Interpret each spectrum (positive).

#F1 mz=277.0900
70-100% at m/z 193.0666 [C14H9O+]; 277.0888 [C18H13O3+ (precursor)].
10-30% at m/z 133.0296 [C8H5O2+]; 231.0828 [C17H11O+]; 233.0620 [C16H9O2+]; 259.0781 [C18H11O2+].
0-10% at m/z 205.1031; 209.1194; 215.0873; 218.0751; 221.0615; 221.0983 [C16H13O+]; 233.0983 [C17H13O+]; 235.0775; 235.1715; 249.0568; 249.0934 [C17H13O2+]; 259.2077.
Identity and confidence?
Best ion formula, uncertain: C18H13O3+. Eluted at 15.8 min.

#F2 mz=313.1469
70-100% at m/z 91.0552 [C7H7+].
30-70% at m/z 149.0248 [C8H5O3+].
10-30% at m/z 109.1017 [C8H13+]; 259.1929; 278.2224.
0-10% at m/z 95.0868 [C7H11+]; 153.1878; 177.1640; 185.9513; 199.0990 [C10H15O4+]; 241.1821; 243.1871; 273.9650; 313.1486 [C19H21O4+ (precursor)].
What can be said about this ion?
Likely Benzyl butyl phthalate, CCCCOC(=O)c1ccccc1C(=O)OCc1ccccc1 or a close isomer (C19H20O4, [M+H]+). Likely class: Benzene and substituted derivatives. Eluted at 15.4 min.
Possible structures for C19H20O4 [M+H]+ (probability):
Benzyl butyl phthalate, CCCCOC(=O)c1ccccc1C(=O)OCc1ccccc1: 0.89
not listed: 0.11

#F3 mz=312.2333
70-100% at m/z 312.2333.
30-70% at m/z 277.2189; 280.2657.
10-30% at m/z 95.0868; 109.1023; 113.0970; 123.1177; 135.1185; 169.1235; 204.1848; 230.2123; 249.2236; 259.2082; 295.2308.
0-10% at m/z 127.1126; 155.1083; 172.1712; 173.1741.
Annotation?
By mass alone: 172.1712 C10H22NO+, 135.1185 C10H15+, 123.1177 C9H15+, 113.0970 C7H13O+, 109.1023 C8H13+, 95.0868 C7H11+. No confident formula. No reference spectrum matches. Eluted at 13.9 min.

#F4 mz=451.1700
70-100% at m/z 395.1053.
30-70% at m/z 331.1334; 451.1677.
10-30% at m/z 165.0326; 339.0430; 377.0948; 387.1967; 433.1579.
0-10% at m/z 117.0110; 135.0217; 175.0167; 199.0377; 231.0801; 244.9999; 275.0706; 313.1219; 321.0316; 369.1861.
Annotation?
Tentative formulas, best first: C19H33O8P2+ (96% of fragment height). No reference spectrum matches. Eluted at 14.7 min.

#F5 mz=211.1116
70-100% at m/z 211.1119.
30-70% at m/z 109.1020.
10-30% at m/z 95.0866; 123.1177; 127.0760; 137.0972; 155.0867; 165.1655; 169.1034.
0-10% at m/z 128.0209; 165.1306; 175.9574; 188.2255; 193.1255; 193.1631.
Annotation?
By mass alone: 169.1034 C13H13+, 155.0867 C12H11+, 137.0972 C9H13O+, 123.1177 C9H15+, 109.1020 C8H13+, 95.0866 C7H11+. No confident formula. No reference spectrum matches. Eluted at 13.7 min.

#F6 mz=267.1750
70-100% at m/z 98.9852 [H4O4P+].
0-10% at m/z 95.0862 [C7H11+]; 97.0661 [C6H9O+]; 107.0875; 109.1024; 123.1178; 137.0976; 137.1327; 155.1443 [C10H19O+]; 179.1085; 207.1768; 209.1926; 211.1499; 221.1200; 231.2143; 235.0988; 249.1898; 253.1826.
What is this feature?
C12H28O4P+; most likely C12H27O4P as [M+H]+. No structure assigned. Likely class: Organic phosphoric acids and derivatives. Eluted at 13.6 min.
Possible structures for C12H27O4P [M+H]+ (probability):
Tributyl phosphate, CCCCOP(=O)(OCCCC)OCCCC: 0.17
Triisobutyl phosphate, CC(C)COP(=O)(OCC(C)C)OCC(C)C: 0.03
not listed: 0.80

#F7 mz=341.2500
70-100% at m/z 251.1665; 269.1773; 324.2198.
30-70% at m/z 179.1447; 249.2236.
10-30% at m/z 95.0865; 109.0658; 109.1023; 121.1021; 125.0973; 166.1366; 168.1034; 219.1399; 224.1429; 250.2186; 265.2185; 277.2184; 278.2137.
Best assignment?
By mass alone: 125.0973 C8H13O+, 121.1021 C9H13+, 109.1023 C8H13+, 109.0658 C7H9O+, 95.0865 C7H11+. No confident formula. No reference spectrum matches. Eluted at 13.3 min.

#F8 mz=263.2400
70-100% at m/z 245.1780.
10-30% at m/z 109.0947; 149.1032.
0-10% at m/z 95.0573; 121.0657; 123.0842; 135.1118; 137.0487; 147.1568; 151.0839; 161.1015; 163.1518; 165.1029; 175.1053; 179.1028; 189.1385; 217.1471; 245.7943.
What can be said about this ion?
Composition C18H31O+; not identified further. A better scan would help confirm this. Some main peaks are unassigned, so the spectrum may be mixed. Eluted at 14.3 min.

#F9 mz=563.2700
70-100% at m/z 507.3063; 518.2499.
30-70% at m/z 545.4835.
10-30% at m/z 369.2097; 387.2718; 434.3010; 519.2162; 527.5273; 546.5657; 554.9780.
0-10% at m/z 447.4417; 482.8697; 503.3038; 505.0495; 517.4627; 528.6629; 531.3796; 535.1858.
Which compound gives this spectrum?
Best ion formula, uncertain: C34H35N4O4+. Eluted at 14.8 min.

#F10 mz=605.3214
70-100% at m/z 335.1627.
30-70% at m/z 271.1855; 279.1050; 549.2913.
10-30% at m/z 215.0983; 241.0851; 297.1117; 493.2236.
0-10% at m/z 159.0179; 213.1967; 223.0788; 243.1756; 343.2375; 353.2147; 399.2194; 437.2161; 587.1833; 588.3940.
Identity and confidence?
Composition C33H51O6P2+; not identified further. A better scan would help confirm this. Eluted at 14.9 min.

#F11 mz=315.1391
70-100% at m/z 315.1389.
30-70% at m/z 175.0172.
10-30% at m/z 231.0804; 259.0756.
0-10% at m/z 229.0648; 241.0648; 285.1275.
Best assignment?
Neutral losses: C4H8 to 259.0756. Tentative formulas, best first: C15H24O5P+ (100% of fragment height). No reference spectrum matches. Eluted at 13.5 min.

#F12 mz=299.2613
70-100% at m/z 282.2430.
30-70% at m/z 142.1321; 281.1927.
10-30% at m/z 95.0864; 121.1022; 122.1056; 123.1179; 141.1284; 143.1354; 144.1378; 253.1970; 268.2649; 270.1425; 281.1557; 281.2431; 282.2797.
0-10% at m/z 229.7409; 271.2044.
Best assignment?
Best ion formula, uncertain: C18H35O3+. Eluted at 15.5 min.

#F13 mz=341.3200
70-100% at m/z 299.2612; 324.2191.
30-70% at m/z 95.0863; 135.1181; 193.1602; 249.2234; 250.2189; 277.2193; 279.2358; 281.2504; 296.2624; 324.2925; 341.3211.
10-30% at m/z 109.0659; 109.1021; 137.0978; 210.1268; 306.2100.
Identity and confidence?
Neutral losses: NH3 to 324.2925, C2H7N to 296.2624. By mass alone: 137.0978 C9H13O+, 135.1181 C10H15+, 109.1021 C8H13+, 109.0659 C7H9O+, 95.0863 C7H11+. No confident formula. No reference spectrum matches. Eluted at 14.5 min.

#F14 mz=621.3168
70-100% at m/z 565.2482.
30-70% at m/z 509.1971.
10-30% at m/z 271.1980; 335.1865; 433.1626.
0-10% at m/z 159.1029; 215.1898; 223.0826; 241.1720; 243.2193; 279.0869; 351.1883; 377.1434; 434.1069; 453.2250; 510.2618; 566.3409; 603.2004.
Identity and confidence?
Composition C33H51O7P2+; not identified further. A better scan would help confirm this. Eluted at 15.3 min.

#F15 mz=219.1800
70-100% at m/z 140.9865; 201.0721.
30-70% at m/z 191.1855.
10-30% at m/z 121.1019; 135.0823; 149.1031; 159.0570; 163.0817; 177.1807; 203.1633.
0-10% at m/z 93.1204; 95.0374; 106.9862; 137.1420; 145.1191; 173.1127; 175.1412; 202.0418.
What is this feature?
Neutral losses: CO to 191.1855. No confident formula. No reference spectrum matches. Eluted at 14.1 min.

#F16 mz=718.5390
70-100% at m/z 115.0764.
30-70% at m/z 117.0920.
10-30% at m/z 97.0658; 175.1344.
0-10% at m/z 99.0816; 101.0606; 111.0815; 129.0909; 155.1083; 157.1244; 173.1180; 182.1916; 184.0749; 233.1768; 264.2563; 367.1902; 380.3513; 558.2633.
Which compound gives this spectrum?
By mass alone: 157.1244 C9H17O2+, 155.1083 C9H15O2+, 117.0920 C6H13O2+, 115.0764 C6H11O2+, 101.0606 C5H9O2+, 97.0658 C6H9O+. No confident formula. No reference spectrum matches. Eluted at 15.8 min.

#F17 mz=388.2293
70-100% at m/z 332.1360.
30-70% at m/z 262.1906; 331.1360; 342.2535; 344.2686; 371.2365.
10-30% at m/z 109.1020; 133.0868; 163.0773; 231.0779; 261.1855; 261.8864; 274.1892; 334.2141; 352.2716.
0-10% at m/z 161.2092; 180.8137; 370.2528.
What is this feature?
By mass alone: 133.0868 C6H13O3+, 109.1020 C8H13+. No confident formula. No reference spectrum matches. Eluted at 13.5 min.

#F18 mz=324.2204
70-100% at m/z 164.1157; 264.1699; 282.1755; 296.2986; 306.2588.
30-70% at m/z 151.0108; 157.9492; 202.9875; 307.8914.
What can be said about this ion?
Best ion formula, uncertain: C18H30NO4+. A better scan would help confirm this. Eluted at 16.0 min.

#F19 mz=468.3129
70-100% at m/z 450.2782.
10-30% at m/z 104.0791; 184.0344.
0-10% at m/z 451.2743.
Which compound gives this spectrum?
Best ion formula, uncertain: C22H47NO7P+. Likely class: Glycerophospholipids. Eluted at 14.3 min.

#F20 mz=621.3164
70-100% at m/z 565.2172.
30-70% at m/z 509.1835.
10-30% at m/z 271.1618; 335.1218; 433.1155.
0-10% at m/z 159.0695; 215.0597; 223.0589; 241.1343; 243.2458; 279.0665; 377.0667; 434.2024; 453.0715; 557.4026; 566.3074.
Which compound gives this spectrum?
Composition C33H51O7P2+; not identified further. A better scan would help confirm this. Some main peaks are unassigned, so the spectrum may be mixed. Eluted at 14.2 min.

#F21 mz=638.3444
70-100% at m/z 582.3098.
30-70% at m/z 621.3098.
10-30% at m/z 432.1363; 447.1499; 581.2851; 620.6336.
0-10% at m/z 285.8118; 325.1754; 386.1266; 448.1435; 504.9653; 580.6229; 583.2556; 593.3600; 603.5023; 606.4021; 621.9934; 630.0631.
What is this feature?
Best ion formula, uncertain: C33H54NO7P2+. Another ion of the same compound would help confirm this. Eluted at 15.2 min.

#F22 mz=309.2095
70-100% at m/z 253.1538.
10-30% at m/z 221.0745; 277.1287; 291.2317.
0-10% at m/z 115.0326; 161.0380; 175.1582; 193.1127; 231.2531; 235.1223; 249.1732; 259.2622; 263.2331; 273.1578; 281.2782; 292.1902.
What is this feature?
Composition C18H29O4+; not identified further. A better scan would help confirm this. Some main peaks are unassigned, so the spectrum may be mixed. Eluted at 13.4 min.

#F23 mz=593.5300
70-100% at m/z 310.3133 [C20H40NO+]; 327.3397 [C20H43N2O+].
30-70% at m/z 309.3293 [C20H41N2+].
0-10% at m/z 90.9776; 102.1303; 115.8449; 183.1893; 220.2254; 222.0475; 238.2921; 301.9513; 306.0995; 420.9290; 472.3370; 552.7015.
What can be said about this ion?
Best ion formula, uncertain: C36H69N2O4+. Eluted at 15.1 min.

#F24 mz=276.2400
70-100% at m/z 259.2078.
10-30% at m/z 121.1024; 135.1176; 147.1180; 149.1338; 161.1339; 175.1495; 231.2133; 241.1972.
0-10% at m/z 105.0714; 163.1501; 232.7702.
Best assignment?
No confident formula. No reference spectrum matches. Eluted at 13.4 min.

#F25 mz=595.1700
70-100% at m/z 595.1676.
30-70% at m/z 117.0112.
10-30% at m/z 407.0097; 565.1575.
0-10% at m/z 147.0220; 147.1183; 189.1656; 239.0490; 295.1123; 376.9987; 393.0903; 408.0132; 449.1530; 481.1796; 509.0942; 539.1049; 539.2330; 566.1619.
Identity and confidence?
Neutral losses: CH2O to 565.1575. By mass alone: 147.1183 C11H15+. Tentative formulas, best first: C20H36O18P+ (91% of fragment height). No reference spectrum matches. Eluted at 14.4 min.

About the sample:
Species: Mus musculus
Acquired on: LTQ Orbitrap Velos
Study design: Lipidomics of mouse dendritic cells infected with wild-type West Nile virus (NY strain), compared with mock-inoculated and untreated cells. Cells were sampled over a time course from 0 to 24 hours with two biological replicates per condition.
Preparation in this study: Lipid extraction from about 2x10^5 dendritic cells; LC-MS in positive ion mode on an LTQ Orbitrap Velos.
Treatment: mock inoculum
Material: dendritic cells
Method: lipidomics, positive mode, LTQ Orbitrap Velos
Time: 12 h
Dataset: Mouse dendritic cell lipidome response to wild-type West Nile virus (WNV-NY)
